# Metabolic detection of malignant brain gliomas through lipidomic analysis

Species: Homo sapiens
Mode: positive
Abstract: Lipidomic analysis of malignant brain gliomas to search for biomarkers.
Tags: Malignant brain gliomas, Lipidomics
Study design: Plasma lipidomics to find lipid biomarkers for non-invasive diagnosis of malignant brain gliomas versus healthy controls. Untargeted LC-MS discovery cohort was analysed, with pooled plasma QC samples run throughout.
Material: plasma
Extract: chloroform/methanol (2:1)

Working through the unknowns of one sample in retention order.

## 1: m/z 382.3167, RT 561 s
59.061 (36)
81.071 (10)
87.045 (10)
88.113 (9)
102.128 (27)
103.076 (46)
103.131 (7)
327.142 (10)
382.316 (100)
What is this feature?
Ranked ion formulas (unconfirmed): C20H40N5O2+, score 0.08. By mass alone: 103.076 C5H11O2+, 102.128 C6H16N+, 87.045 C4H7O2+, 81.071 C6H9+, 59.061 C2H7N2+.

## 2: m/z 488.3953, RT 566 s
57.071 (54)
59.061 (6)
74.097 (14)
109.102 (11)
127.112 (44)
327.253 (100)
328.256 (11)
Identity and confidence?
Tentative composition C27H54NO6+.

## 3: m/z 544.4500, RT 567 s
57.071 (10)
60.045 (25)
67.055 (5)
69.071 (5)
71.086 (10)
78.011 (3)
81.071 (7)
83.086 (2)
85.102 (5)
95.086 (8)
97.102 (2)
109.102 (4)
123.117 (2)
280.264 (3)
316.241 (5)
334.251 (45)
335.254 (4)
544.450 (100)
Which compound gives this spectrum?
Ranked ion formulas (unconfirmed): C31H63NO4P+, score 0.74. If right, neutral C31H62NO4P, [M+H]+. By mass alone: 95.086 C7H11+, 81.071 C6H9+, 71.086 C5H11+, 60.045 C2H6NO+, 57.071 C4H9+.

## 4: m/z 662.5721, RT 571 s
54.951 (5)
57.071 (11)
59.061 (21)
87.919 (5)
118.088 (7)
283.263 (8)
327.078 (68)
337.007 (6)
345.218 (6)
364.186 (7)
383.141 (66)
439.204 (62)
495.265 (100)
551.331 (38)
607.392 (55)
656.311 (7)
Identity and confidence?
Tentative composition C41H76NO5+. Much of the strong signal is not assigned to this ion.

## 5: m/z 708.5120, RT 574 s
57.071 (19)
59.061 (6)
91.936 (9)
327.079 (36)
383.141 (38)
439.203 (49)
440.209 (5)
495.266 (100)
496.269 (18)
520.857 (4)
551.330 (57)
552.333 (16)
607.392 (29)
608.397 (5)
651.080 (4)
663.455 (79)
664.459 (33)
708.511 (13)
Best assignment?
Mass differences fit C2H7N to 663.455. By mass alone: 59.061 C2H7N2+, 57.071 C4H9+.

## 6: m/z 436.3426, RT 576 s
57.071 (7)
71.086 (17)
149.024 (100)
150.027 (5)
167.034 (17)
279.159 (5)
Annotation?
Peaks explained: 149.024 C8H5O3+, 71.086 C5H11+. Likely formula C26H42O4 ([M+NH4]+, ion C26H46NO4+). (p = 0.93).
Candidates for C26H42O4 [M+NH4]+, with the chance of each: Dinonyl phthalate, CCCCCCCCCOC(=O)c1ccccc1C(=O)OCCCCCCCCC (0.11); Octyl decyl phthalate, CCCCCCCCCCOC(=O)c1ccccc1C(=O)OCCCCCCCC (0.05); 1-O-heptyl 2-O-undecyl benzene-1,2-dicarboxylate, CCCCCCCCCCCOC(=O)c1ccccc1C(=O)OCCCCCCC (0.04); bis(2-ethylheptyl) benzene-1,2-dicarboxylate, CCCCCC(CC)COC(=O)c1ccccc1C(=O)OCC(CC)CCCCC (0.03); not listed (0.77)

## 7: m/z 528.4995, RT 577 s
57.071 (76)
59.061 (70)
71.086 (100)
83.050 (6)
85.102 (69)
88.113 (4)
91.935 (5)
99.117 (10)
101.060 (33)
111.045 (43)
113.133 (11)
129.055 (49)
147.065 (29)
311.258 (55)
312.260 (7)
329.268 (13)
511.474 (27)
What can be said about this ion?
Likely formula C32H62O4 ([M+NH4]+, ion C32H66NO4+). (p = 0.90).
Candidates for C32H62O4 [M+NH4]+, with the chance of each: bis(11-methyldodecyl) hexanedioate, CC(C)CCCCCCCCCCOC(=O)CCCCC(=O)OCCCCCCCCCCC(C)C (0.16); ditridecyl hexanedioate, CCCCCCCCCCCCCOC(=O)CCCCC(=O)OCCCCCCCCCCCCC (0.12); not listed (0.72)

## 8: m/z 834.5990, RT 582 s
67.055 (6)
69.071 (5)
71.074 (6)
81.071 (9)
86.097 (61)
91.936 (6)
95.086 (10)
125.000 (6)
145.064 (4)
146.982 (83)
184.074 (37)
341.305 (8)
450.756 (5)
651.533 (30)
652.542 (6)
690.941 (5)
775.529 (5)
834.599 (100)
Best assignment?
Main product ions: 146.982 C2H5NaO4P+, 95.086 C7H11+, 86.097 C5H12N+. Likely formula C46H86NO8P ([M+Na]+, ion C46H86NNaO8P+). (p = 0.81)

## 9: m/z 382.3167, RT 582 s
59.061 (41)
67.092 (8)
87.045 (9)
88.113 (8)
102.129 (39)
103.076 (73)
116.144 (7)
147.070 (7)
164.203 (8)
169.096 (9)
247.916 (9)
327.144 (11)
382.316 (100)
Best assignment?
By mass alone: 103.076 C5H11O2+, 102.129 C6H16N+, 88.113 C5H14N+, 87.045 C4H7O2+, 59.061 C2H7N2+.

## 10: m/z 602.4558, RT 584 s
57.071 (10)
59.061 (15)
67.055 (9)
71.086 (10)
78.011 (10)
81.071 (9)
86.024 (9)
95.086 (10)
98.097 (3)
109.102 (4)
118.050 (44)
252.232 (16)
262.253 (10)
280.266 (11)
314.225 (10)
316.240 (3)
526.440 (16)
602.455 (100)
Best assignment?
Ranked ion formulas (unconfirmed): C40H60NO3+, score 0.26. By mass alone: 118.050 C4H8NO3+, 95.086 C7H11+, 71.086 C5H11+, 59.061 C2H7N2+, 57.071 C4H9+.

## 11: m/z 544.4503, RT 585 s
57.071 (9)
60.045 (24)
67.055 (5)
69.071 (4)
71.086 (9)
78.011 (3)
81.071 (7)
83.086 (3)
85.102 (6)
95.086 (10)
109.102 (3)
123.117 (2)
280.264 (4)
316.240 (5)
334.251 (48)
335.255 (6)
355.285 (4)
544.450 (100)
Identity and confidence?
By mass alone: 95.086 C7H11+, 81.071 C6H9+, 71.086 C5H11+, 60.045 C2H6NO+, 57.071 C4H9+.

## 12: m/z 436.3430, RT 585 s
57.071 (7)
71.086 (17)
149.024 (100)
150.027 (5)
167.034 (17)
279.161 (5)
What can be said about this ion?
Likely formula C26H42O4 ([M+NH4]+, ion C26H46NO4+). (p = 0.93).
Candidates for C26H42O4 [M+NH4]+, with the chance of each: Dinonyl phthalate, CCCCCCCCCOC(=O)c1ccccc1C(=O)OCCCCCCCCC (0.11); Octyl decyl phthalate, CCCCCCCCCCOC(=O)c1ccccc1C(=O)OCCCCCCCC (0.05); 1-O-heptyl 2-O-undecyl benzene-1,2-dicarboxylate, CCCCCCCCCCCOC(=O)c1ccccc1C(=O)OCCCCCCC (0.04); bis(2-ethylheptyl) benzene-1,2-dicarboxylate, CCCCCC(CC)COC(=O)c1ccccc1C(=O)OCC(CC)CCCCC (0.03); not listed (0.77)

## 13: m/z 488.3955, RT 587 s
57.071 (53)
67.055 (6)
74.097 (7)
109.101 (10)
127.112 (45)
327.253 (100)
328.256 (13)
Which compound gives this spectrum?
Fragment formulas: 327.253 C19H35O4+, 127.112 C8H15O+, 109.101 C8H13+, 67.055 C5H7+, 57.071 C4H9+. Tentative composition C27H54NO6+.

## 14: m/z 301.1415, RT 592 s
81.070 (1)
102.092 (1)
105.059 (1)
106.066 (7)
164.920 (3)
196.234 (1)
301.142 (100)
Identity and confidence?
Tentative composition C16H22NaO4+. May be an in-source fragment.

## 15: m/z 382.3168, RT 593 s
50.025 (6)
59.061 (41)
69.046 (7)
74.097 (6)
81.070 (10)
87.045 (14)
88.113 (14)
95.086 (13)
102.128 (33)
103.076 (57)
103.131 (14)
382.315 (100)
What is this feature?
Ranked ion formulas (unconfirmed): C20H40N5O2+, score 0.09. By mass alone: 103.076 C5H11O2+, 102.128 C6H16N+, 88.113 C5H14N+, 87.045 C4H7O2+, 59.061 C2H7N2+.
